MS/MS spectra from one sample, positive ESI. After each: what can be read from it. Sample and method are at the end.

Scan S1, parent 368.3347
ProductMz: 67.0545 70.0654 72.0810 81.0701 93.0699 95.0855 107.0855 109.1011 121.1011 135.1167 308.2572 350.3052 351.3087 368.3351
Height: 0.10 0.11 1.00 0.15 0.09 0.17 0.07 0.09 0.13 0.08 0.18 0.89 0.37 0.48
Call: A weak lead: FA 18:2;O amide of putrescine, C22H42N2O2, [M+H]+. The selected precursor is its M+1 isotope peak. (p = 0.57). Eluted at 294 s.

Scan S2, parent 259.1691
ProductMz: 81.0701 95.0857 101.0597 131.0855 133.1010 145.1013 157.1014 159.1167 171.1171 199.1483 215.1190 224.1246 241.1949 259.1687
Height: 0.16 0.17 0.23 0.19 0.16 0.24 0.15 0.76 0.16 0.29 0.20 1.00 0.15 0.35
assignment: [C6H9+ (C11H14O2 lost)] [C7H11+ (C10H12O2 lost)] [C5H9O2+ (C12H14 lost)] [C10H11+ (C7H12O2 lost)] [C10H13+ (C7H10O2 lost)] [C11H13+ (C6H10O2 lost)] [C12H13+ (C5H10O2 lost)] [C12H15+ (C5H8O2 lost)] [C13H15+ (C4H8O2 lost)] [C15H19+ (C2H4O2 lost)] - - - [precursor]
Call: Ion formula C17H23O2+; adduct and structure open. (p = 0.99). Eluted at 299 s.

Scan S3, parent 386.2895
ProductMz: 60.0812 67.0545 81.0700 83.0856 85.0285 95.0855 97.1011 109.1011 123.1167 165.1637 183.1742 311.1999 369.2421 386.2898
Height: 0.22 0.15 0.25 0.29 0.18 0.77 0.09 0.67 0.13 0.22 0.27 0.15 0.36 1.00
assignment: [C3H10N+] [C5H7+] [C6H9+] [C6H11+] [C4H5O2+] [C7H11+] [C7H13+] [C8H13+] [C9H15+] [C12H21+] [C12H23O+] - - [precursor]
Call: Ion formula probably C21H40NO5+. (p = 0.76). Eluted at 308 s.

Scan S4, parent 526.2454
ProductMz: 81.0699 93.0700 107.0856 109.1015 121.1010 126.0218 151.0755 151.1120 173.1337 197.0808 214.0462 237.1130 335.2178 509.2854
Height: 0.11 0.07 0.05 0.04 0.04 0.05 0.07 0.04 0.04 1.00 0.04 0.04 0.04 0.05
assignment: [C6H9+] [C7H9+] [C8H11+] - [C9H13+] [C2H8NO3S+] [C9H11O2+] - - [C10H13O4+] - [C13H17O4+] - -
Call: Ion formula probably C26H40NO8S+. (p = 0.81). Eluted at 313 s.

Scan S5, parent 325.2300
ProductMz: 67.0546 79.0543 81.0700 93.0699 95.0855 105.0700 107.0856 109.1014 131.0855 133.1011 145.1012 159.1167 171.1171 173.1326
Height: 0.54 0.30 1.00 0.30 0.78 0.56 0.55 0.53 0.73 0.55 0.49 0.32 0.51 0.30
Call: Low-mass fragments fit 133.1011 C10H13+, 109.1014 C8H13+, 107.0856 C8H11+, 105.0700 C8H9+, 95.0855 C7H11+, 93.0699 C7H9+, 81.0700 C6H9+, 79.0543 C6H7+, 67.0546 C5H7+. Formula candidates: C18H33N2OS+ 0.10. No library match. Eluted at 319 s.

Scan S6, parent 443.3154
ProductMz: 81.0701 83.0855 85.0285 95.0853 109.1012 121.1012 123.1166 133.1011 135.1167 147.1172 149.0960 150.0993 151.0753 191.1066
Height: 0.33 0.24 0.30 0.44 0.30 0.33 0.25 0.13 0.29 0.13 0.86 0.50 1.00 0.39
assignment: [C6H9+] [C6H11+] [C4H5O2+] [C7H11+] [C8H13+] [C9H13+] [C9H15+] [C10H13+] [C10H15+] [C11H15+] [C10H13O+] - [C9H11O2+] [C12H15O2+]
Call: Likely formula C28H42O4 ([M+H]+, ion C28H43O4+). Class: Prenol lipids. (p = 0.71). Eluted at 334 s.

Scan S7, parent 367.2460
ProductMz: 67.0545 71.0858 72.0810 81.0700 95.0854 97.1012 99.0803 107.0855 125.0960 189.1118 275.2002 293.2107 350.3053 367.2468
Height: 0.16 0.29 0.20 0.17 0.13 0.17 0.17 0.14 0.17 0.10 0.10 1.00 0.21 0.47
assignment: [C5H7+] [C5H11+] - [C6H9+] [C7H11+] [C7H13+] [C6H11O+] [C8H11+] [C8H13O+] [C9H17O4+ (C10H19NaO lost)] [C18H27O2+ (CH9NaO3 lost)] [C18H29O3+ (CH7NaO2 lost)] - [precursor]
Call: A weak lead: MG 16:1;O, C19H36O5, [M+Na]+. (p = 0.51). Eluted at 337 s.

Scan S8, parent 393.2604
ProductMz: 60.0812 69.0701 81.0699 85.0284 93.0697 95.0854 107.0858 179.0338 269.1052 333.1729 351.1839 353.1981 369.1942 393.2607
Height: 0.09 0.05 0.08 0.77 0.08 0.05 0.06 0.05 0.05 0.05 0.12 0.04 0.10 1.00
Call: Low-mass fragments fit 107.0858 C8H11+, 95.0854 C7H11+, 93.0697 C7H9+, 85.0284 C4H5O2+, 81.0699 C6H9+, 69.0701 C5H9+, 60.0812 C3H10N+. Often a marker: 85.0284 (the acylcarnitine marker); isomers are possible. No confident formula. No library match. Eluted at 338 s.

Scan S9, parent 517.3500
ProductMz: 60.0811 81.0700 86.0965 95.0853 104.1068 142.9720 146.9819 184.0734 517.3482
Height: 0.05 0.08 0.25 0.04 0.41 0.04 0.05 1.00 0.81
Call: Low-mass fragments fit 104.1068 C5H14NO+, 86.0965 C5H12N+, 81.0700 C6H9+, 60.0811 C3H10N+. Often a marker: 104.1068 (choline); isomers are possible. No confident formula. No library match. Eluted at 341 s.

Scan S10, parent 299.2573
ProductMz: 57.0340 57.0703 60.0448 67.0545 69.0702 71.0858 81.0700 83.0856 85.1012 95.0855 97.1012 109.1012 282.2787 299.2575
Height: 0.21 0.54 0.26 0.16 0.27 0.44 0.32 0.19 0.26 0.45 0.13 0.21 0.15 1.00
assignment: [C3H5O+] [C4H9+] - [C5H7+] [C5H9+] [C5H11+] [C6H9+] [C6H11+] [C6H13+] [C7H11+] [C7H13+] [C8H13+ (C10H22O3 lost)] - [precursor]
Call: A weak lead: MG 15:0, C18H36O4, [M+H-H2O]+. (p = 0.51). Eluted at 342 s.

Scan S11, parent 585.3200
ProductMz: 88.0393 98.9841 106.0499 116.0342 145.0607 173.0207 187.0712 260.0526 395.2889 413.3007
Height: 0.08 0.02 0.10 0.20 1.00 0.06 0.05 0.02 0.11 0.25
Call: Low-mass fragments fit 145.0607 C5H9N2O3+, 116.0342 C4H6NO3+, 106.0499 C3H8NO3+, 88.0393 C3H6NO2+. No confident formula. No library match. Eluted at 345 s.

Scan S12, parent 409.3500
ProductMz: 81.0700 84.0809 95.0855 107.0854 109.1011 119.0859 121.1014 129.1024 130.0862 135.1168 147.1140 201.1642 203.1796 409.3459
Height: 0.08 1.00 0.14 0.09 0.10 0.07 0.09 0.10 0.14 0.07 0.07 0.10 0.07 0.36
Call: Low-mass fragments fit 135.1168 C10H15+, 130.0862 C6H12NO2+, 129.1024 C6H13N2O+, 121.1014 C9H13+, 119.0859 C9H11+, 109.1011 C8H13+, 107.0854 C8H11+, 95.0855 C7H11+, 84.0809 C5H10N+, 81.0700 C6H9+. Often a marker: 84.0809 (lysine or pipecolate immonium); isomers are possible. No confident formula. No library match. Eluted at 353 s.

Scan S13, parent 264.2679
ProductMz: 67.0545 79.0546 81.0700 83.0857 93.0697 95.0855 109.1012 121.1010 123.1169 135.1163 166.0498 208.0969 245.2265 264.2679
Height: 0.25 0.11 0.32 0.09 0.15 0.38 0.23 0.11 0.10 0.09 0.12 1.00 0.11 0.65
assignment: [C5H7+ (C13H27N lost)] [C6H7+ (C12H27N lost)] [C6H9+ (C12H25N lost)] [C6H11+ (C12H23N lost)] [C7H9+ (C11H25N lost)] [C7H11+ (C11H23N lost)] [C8H13+ (C10H21N lost)] [C9H13+ (C9H21N lost)] [C9H15+ (C9H19N lost)] [C10H15+ (C8H19N lost)] - - - [precursor]
Call: Ion formula C18H34N+; adduct and structure open. (p = 0.99). Eluted at 354 s.
Structure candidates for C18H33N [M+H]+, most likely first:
- octadeca-6,9,12-trien-1-amine, CCCCCC=CCC=CCC=CCCCCCN: 0.15
- none of these: 0.85

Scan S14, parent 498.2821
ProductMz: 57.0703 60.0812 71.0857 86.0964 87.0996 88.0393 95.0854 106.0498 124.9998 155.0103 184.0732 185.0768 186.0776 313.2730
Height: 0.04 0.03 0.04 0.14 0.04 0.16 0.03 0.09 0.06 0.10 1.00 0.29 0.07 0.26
assignment: [C4H9+] - [C5H11+] [C5H12N+] - [C3H6NO2+] - [C3H8NO3+] [C2H6O4P+] [C3H8O5P+] [C5H15NO4P+] - - [C19H37O3+ (C3H8NO6P lost)]
Call: A weak lead: LPS 16:0, C22H44NO9P, [M+H]+. (p = 0.56). Eluted at 367 s.

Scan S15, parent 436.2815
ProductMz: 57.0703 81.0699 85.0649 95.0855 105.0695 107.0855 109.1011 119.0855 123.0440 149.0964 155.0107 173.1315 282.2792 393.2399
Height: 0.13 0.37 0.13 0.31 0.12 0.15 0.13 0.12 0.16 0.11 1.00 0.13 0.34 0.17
assignment: [C4H9+] [C6H9+] [C5H9O+] [C7H11+] [C8H9+] [C8H11+] [C8H13+] [C9H11+] [C7H7O2+] [C10H13O+] [C5H8KO3+] [C13H17+] [C18H36NO+ (C5H7KO3 lost)] [C21H38KO4+ (C2H5N lost)]
Call: Likely the lipid CAR 16:1 (C23H43NO4, [M+K]+). Another ion of the same compound would help confirm this. (p = 0.83). Eluted at 371 s.

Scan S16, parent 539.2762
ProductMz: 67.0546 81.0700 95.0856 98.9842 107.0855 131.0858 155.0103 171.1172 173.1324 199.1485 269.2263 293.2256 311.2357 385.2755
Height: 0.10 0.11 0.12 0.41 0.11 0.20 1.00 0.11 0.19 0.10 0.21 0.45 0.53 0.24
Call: Low-mass fragments fit 173.1324 C13H17+, 171.1172 C13H15+, 131.0858 C10H11+, 107.0855 C8H11+, 95.0856 C7H11+, 81.0700 C6H9+, 67.0546 C5H7+. Formula candidates: C33H40NaO5+ 0.10. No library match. Eluted at 374 s.

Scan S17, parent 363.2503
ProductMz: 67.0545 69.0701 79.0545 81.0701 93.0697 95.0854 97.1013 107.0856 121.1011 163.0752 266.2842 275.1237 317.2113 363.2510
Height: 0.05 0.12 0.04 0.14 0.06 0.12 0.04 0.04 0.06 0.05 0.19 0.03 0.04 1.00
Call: Low-mass fragments fit 121.1011 C9H13+, 107.0856 C8H11+, 97.1013 C7H13+, 95.0854 C7H11+, 93.0697 C7H9+, 81.0701 C6H9+, 79.0545 C6H7+, 69.0701 C5H9+, 67.0545 C5H7+. No confident formula. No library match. Eluted at 381 s.

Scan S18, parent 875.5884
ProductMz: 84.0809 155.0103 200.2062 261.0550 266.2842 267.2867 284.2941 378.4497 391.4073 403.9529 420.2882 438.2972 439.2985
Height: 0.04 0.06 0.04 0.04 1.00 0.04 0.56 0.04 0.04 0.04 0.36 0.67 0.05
assignment: - [C3H8O5P+] - - [C18H36N+] - [C18H38NO+] - - - - [C21H45NO6P+] -
Call: Ion formula probably C42H89N2O12P2+. (p = 0.58). Eluted at 383 s.

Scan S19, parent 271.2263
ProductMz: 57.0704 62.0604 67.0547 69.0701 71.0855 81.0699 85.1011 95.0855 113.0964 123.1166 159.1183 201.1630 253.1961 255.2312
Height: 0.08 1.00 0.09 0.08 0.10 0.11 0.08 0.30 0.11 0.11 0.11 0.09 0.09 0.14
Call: Ion formula probably C16H31O3+. The call may need more than this one scan. Eluted at 387 s.

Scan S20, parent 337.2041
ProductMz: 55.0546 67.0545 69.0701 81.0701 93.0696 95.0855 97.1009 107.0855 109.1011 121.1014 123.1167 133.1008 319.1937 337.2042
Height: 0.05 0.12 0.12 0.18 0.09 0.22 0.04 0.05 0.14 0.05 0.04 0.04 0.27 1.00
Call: Precursor loses H2O to 319.1937. Low-mass fragments fit 133.1008 C10H13+, 123.1167 C9H15+, 121.1014 C9H13+, 109.1011 C8H13+, 107.0855 C8H11+, 97.1009 C7H13+, 95.0855 C7H11+, 93.0696 C7H9+, 81.0701 C6H9+, 69.0701 C5H9+, 67.0545 C5H7+, 55.0546 C4H7+. Formula candidates: C16H33O5S+ 0.30. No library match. Eluted at 389 s.

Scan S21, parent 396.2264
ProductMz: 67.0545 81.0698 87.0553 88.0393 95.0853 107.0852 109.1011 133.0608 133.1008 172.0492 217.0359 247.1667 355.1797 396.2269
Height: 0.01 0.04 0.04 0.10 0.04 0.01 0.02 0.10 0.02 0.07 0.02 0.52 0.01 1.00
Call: Low-mass fragments fit 95.0853 C7H11+, 88.0393 C3H6NO2+, 87.0553 C3H7N2O+, 81.0698 C6H9+. No confident formula. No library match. Eluted at 390 s.

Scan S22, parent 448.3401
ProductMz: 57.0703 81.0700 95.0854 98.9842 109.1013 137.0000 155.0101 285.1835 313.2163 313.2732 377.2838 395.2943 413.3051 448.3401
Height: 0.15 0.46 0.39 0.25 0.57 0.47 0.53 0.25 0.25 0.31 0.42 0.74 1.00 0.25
assignment: [C4H9+] [C6H9+] [C7H11+] - [C8H13+] - - - - [C19H37O3+ (C8H9NO lost)] [C27H37O+ (H9NO3 lost)] [C27H39O2+ (2 H2O + NH3 lost)] [C27H41O3+ (H2O + NH3 lost)] [precursor]
Call: Likely formula C27H42O4 ([M+NH4]+, ion C27H46NO4+). Class: Steroids and steroid derivatives. (p = 0.87). Eluted at 393 s.

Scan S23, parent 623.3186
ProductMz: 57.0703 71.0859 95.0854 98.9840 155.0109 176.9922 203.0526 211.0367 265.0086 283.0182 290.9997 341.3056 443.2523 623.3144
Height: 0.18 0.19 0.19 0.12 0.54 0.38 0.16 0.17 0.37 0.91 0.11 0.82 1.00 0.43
assignment: [C4H9+] [C5H11+] [C7H11+] - - [C3H7NaO5P+] [C6H12NaO6+] - [C6H11NaO8P+] [C6H13NaO9P+] - [C21H41O3+] [C21H41NaO6P+ (C6H12O6 lost)] [precursor]
Call: A weak lead: LPI 18:0, C27H53O12P, [M+Na]+. (p = 0.67). Eluted at 405 s.

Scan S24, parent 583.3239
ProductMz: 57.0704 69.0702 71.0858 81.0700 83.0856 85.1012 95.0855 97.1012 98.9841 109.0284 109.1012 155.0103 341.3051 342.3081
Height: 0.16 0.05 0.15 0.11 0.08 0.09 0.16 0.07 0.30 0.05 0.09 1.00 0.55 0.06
assignment: [C4H9+] [C5H9+] [C5H11+] [C6H9+] [C6H11+] [C6H13+] [C7H11+] [C7H13+] [H4O4P+] [C6H5O2+] [C8H13+] [C3H8O5P+] [C21H41O3+] -
Call: Likely the lipid LPI 18:0 (C27H53O12P, [M+H-H2O]+). (p = 0.81). Eluted at 405 s.

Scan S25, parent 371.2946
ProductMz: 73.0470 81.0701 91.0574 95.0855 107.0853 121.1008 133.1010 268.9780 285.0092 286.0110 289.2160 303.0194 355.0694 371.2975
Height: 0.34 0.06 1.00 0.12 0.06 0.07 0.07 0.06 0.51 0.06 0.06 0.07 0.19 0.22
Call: Reads as siloxane background ion. (p = 0.95). Eluted at 406 s.

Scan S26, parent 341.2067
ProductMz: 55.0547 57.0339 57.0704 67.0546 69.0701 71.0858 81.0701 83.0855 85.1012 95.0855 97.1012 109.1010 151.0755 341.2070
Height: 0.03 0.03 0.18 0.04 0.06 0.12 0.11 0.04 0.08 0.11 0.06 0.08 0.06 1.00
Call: Formula candidates: C17H29N2O5+ 0.74. Top candidate: [M+H]+ of C17H28N2O5. Assuming C17H29N2O5+: fragment formulas: 151.0755 C9H11O2+, 109.1010 C8H13+, 97.1012 C7H13+, 95.0855 C7H11+, 85.1012 C6H13+, 83.0855 C6H11+, 81.0701 C6H9+, 71.0858 C5H11+, 69.0701 C5H9+, 67.0546 C5H7+, 57.0704 C4H9+, 57.0339 C3H5O+, 55.0547 C4H7+. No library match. Eluted at 412 s.

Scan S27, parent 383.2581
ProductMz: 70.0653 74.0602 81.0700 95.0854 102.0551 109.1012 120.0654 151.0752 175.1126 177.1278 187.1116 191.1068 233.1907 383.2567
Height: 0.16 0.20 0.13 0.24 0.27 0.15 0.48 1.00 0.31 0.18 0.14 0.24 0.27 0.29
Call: Low-mass fragments fit 120.0654 C4H10NO3+, 109.1012 C8H13+, 102.0551 C4H8NO2+, 95.0854 C7H11+, 81.0700 C6H9+, 74.0602 C3H8NO+, 70.0653 C4H8N+. Often a marker: 70.0653 (proline immonium); isomers are possible. No confident formula. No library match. Eluted at 413 s.

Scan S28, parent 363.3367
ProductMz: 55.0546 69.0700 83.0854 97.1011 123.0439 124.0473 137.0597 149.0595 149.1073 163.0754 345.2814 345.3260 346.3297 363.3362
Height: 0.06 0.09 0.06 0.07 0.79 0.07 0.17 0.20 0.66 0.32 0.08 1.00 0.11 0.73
assignment: [C4H7+] [C5H9+] [C6H11+] [C7H13+] - - - - [C9H13N2+] - - [C23H41N2+ (H2O lost)] - [precursor]
Call: Ion formula probably C23H43N2O+. (p = 0.59). Eluted at 414 s.

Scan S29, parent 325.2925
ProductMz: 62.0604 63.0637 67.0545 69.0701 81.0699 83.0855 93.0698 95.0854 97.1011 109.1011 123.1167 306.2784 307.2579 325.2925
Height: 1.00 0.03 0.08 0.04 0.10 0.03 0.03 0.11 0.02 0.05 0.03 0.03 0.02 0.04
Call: A weak lead: Cer 20:1;O2, C20H39NO3, [M+H-H2O]+. The selected precursor is its M+1 isotope peak. (p = 0.60). Eluted at 416 s.

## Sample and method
Sample origin: Homo sapiens
Instrument: Q Exactive
Preparation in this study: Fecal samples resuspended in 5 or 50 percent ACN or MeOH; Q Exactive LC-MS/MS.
This injection: material: feces; extract: 50% acetonitrile
Data set: Fecal characterization test dataset
Tags: feces
